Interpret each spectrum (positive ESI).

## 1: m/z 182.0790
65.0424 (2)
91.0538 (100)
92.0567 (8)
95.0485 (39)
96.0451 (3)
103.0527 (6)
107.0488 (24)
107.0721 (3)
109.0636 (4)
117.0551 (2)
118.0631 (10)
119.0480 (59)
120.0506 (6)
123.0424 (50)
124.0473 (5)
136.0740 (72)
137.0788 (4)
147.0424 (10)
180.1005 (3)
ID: Losses from the precursor: H2O + NH3 to 147.0424, CH2O2 to 136.0740, CH2O2 + H2O to 118.0631. Ion C7H13NNaO3+, likely [M+Na]+ of C7H13NO3; structure open. This ion alone may not settle the call. Retention 19 s.

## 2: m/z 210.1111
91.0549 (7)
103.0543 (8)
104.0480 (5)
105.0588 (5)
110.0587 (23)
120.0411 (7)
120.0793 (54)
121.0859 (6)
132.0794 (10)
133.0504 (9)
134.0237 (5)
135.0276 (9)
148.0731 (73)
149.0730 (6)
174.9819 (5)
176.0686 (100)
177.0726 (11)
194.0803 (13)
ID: Small ions: 121.0859 C5H13O3+, 103.0543 C8H7+, 91.0549 C7H7+. Formula: undetermined. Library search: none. Retention 29 s.

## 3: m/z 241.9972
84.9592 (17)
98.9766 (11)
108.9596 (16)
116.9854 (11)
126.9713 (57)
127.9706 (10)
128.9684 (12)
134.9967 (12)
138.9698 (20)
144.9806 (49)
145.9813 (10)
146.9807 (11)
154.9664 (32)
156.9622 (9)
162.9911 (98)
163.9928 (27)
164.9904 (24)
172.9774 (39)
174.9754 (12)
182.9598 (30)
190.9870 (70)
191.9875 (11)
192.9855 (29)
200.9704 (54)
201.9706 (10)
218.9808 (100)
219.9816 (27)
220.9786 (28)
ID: Reads as inorganic or metal-containing ion. Retention 13 s.

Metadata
Sample origin: Homo sapiens
MS platform: impact
Study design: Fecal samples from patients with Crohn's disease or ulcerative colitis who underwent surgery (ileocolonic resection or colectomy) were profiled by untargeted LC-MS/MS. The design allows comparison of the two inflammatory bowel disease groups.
Clinical group: ulcerative colitis
Treatment: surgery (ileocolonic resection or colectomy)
Material: feces
Study: SEED Grants - IBD Fecal
Repository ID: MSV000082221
